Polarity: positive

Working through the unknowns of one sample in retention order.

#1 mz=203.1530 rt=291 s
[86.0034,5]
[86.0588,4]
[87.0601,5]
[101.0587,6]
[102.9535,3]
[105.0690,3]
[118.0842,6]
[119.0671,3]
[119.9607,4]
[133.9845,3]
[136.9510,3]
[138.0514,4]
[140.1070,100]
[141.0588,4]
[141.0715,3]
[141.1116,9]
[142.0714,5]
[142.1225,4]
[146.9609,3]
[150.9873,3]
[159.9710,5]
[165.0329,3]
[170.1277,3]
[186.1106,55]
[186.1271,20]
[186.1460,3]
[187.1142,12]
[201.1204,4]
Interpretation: Formula candidates: C8H19N4O2+ (51% of fragment height). If right, neutral C8H18N4O2, [M+H]+.

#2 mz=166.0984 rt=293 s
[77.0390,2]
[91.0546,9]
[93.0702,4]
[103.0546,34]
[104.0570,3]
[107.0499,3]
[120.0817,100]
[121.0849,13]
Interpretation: Ion C8H12N3O+, likely [M+H]+ of C8H11N3O; structure open.

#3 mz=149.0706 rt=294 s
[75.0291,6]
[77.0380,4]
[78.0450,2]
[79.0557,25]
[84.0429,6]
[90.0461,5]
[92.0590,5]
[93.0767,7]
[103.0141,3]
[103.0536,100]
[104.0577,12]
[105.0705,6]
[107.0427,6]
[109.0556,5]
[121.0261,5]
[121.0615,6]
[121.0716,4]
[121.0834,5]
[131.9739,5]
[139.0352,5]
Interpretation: Small ions: 79.0557 C6H7+. Formula candidates: C8H9N2O+ (45% of fragment height).

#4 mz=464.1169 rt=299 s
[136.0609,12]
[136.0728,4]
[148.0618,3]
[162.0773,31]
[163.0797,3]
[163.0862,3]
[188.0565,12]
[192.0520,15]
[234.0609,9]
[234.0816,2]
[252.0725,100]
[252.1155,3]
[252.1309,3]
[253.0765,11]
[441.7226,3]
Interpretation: Formula candidates: C20H22N3O8S+ (94% of fragment height).

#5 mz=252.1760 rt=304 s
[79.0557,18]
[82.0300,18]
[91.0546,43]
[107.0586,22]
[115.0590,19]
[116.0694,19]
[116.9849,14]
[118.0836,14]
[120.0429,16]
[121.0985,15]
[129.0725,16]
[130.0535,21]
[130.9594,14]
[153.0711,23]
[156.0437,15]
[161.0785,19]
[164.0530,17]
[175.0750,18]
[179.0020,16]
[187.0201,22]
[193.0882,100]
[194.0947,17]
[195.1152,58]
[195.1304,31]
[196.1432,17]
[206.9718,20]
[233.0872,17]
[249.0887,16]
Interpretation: Formula candidates: C18H22N+ (38% of fragment height). If right, neutral C18H21N, [M+H]+. Under C18H22N+: main product ions: 195.1152 C15H15+, 194.0947 C14H12N+, 153.0711 C12H9+, 91.0546 C7H7+, 79.0557 C6H7+.

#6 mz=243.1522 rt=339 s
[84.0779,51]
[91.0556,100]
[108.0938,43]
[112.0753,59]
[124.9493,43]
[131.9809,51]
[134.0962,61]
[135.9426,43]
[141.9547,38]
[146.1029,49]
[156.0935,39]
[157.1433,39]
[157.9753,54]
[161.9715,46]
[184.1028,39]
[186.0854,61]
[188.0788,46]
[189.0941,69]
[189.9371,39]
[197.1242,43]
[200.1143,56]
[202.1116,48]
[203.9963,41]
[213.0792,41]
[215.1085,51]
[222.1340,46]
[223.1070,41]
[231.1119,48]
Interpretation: Small ions: 157.1433 C7H17N4+.

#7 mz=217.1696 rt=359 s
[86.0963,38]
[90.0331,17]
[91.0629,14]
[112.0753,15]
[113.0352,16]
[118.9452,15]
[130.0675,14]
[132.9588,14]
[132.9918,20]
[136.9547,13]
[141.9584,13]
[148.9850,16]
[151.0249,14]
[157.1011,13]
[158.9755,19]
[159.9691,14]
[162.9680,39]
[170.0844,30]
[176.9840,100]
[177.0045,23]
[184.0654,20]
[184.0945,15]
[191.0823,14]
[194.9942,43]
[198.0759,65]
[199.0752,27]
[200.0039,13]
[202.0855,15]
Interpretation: Small ions: 86.0963 C5H12N+. Possible markers: 86.0963 (leucine or isoleucine immonium).

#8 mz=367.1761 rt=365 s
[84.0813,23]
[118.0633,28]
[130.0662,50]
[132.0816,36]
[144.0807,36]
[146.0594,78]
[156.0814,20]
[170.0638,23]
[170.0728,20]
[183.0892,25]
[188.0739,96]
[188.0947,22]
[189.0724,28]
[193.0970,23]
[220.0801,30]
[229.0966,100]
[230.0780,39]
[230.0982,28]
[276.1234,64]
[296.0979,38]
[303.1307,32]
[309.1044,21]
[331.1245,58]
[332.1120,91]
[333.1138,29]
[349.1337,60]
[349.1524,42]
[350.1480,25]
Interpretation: Neutral losses: NH3 to 350.1480. Small ions: 84.0813 C5H10N+. Possible markers: 84.0813 (lysine or pipecolate immonium).

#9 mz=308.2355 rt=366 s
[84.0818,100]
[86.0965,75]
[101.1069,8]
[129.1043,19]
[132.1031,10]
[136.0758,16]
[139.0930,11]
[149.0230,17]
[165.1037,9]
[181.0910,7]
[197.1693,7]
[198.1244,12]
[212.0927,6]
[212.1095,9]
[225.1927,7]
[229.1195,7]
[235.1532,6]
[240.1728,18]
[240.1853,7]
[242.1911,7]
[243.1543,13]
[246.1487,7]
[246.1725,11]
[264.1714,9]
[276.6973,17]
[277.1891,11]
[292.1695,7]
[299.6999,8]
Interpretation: Neutral losses: CH5N to 277.1891, C5H8 to 240.1728. Small ions: 101.1069 C5H13N2+, 86.0965 C5H12N+, 84.0818 C5H10N+. Possible markers: 86.0965 (leucine or isoleucine immonium), 84.0818 (lysine or pipecolate immonium). Formula candidates: C17H30N3O2+ (67% of fragment height).

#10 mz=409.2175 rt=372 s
[118.0660,6] [C8H8N+]
[118.0823,3]
[130.0675,2]
[132.0846,3]
[144.0820,5] [C10H10N+]
[146.0612,36] [C9H8NO+]
[147.0625,8]
[159.0905,11] [C10H11N2+]
[160.0743,4]
[160.0960,6] [C7H14NO3+]
[170.0592,6] [C11H8NO+]
[188.0711,100] [C11H10NO2+]
[188.0915,12] [C8H14NO4+]
[188.1277,3]
[189.0703,4] [C15H9+]
[189.0816,3]
[205.0978,52] [C11H13N2O2+]
[205.1355,3]
[206.1040,6]
[317.1895,2]
[372.1174,4]
Interpretation: Best ion formula, uncertain: C24H29N2O4+. Confidence 0.56.
Candidates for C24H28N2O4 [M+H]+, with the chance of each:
0.10 CC(C(=O)NC(Cc1c[nH]c2ccccc12)C(=O)O)c1ccc(C(O)C(C)C)cc1 (in silico)
0.90 other

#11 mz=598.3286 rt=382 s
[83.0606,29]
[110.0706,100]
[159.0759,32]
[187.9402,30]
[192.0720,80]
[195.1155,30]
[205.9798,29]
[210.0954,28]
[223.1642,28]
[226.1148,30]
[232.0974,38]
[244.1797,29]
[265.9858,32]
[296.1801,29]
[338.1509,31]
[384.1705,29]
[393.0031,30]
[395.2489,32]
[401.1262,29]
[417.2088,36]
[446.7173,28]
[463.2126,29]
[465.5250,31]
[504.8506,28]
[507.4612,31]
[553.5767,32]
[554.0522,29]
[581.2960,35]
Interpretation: Neutral losses: NH3 to 581.2960, C8H13NO5 to 395.2489.

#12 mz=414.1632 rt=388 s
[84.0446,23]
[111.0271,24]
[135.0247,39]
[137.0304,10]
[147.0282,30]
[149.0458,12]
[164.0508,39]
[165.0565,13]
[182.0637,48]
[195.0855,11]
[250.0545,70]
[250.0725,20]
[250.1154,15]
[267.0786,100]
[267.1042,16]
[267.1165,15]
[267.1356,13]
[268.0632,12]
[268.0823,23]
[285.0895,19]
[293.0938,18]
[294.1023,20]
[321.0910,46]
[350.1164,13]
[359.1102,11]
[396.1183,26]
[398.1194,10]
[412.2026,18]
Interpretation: Formula candidates: C19H28NO7S+ (88% of fragment height).

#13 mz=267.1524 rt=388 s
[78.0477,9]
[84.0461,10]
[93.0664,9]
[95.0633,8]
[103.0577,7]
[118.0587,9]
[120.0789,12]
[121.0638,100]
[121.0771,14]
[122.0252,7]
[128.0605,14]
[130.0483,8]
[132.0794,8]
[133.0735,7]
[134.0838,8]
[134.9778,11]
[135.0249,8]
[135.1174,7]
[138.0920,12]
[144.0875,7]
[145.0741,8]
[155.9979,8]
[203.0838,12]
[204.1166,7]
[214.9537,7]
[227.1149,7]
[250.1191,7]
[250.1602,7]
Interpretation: Formula candidates: C17H19N2O+ (57% of fragment height). If right, neutral C17H18N2O, [M+H]+. Under C17H19N2O+: main product ions: 203.0838 C16H11+, 138.0920 C8H12NO+, 135.1174 C10H15+, 132.0794 C9H10N+, 121.0771 C7H9N2+, 121.0638 C8H9O+, 84.0461 C4H6NO+.

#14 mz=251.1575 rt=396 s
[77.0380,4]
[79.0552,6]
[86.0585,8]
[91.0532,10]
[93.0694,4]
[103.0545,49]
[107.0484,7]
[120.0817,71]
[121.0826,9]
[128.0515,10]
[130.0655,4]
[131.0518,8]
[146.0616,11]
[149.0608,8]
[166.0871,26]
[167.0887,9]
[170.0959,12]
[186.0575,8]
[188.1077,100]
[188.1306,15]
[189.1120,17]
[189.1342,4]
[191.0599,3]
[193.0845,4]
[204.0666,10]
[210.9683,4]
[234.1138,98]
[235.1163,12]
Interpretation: Small ions: 86.0585 C4H8NO+, 79.0552 C6H7+.

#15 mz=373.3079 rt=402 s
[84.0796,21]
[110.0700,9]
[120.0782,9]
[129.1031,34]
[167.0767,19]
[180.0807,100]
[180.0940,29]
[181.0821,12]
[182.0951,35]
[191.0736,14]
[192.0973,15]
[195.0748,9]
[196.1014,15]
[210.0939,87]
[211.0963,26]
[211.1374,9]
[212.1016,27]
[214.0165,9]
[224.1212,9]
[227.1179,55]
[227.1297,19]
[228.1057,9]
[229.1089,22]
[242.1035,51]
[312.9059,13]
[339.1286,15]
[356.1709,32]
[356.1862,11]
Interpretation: Small ions: 84.0796 C5H10N+. Possible markers: 84.0796 (lysine or pipecolate immonium).
